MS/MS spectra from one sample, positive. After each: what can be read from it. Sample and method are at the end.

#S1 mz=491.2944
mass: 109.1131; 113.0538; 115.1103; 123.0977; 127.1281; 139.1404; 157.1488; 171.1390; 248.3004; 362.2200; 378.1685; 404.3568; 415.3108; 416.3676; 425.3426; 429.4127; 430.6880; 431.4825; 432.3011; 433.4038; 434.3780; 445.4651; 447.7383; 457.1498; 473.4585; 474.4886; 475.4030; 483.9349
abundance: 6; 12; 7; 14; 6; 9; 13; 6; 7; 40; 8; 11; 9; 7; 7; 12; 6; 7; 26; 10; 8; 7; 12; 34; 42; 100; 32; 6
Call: Not annotated. Elutes at 10.6 min.

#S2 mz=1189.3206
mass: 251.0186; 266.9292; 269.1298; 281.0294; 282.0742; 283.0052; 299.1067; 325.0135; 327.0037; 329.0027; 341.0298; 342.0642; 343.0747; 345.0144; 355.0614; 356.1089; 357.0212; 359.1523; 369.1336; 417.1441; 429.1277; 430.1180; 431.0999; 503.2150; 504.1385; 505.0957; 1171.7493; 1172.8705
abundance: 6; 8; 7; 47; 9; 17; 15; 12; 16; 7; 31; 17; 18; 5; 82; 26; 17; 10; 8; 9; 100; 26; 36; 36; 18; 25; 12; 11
label: C11H7O7+; -; -; C12H9O8+; -; -; C21H15O2+; -; C5H11O16+; -; C17H9O8+; -; -; C5H13O17+; -; -; -; -; C21H21O6+; -; C33H17O+; -; -; C23H35O12+; -; -; -; -
Call: Best ion formula, uncertain: C54H61O30+. Estimated probability 0.51. Elutes at 25.8 min.

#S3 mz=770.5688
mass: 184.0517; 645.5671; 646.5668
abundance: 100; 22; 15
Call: Best ion formula, uncertain: C43H81NO8P+. Elutes at 18.5 min.

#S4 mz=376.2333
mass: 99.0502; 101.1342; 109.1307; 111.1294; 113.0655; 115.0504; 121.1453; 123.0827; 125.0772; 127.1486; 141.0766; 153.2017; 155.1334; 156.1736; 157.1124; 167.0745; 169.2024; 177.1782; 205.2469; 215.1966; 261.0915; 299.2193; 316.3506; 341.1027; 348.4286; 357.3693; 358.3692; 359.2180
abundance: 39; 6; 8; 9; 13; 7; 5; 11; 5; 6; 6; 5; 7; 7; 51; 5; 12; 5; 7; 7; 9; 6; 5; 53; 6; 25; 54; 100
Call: Low-mass fragments fit 127.1486 C9H19+, 115.0504 C4H7N2O2+. Elutes at 7.2 min.

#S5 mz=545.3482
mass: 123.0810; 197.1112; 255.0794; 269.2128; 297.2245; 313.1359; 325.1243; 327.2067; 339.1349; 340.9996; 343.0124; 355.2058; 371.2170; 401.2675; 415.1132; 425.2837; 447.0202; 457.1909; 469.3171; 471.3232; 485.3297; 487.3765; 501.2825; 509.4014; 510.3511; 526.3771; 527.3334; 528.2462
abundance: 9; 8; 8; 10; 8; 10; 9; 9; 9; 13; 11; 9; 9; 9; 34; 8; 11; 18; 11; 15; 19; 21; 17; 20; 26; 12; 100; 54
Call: Mass differences fit C2H4O2 to 485.3297. Low-mass fragments fit 123.0810 C8H11O+. Elutes at 4.9 min.

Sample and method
Source: Homo sapiens
MS platform: LTQ Orbitrap Velos
Preparation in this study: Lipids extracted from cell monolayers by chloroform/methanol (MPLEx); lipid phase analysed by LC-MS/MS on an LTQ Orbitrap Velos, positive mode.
Material: hepatocarcinoma cell line cells
Method: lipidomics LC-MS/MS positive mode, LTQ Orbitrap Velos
Extract: chloroform/methanol lipid phase (MPLEx)
Time: 48 h
Treatment: mock infection (no virus)
Dataset: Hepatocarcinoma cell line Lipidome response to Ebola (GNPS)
Tags: omics, lipidomics, Ebola
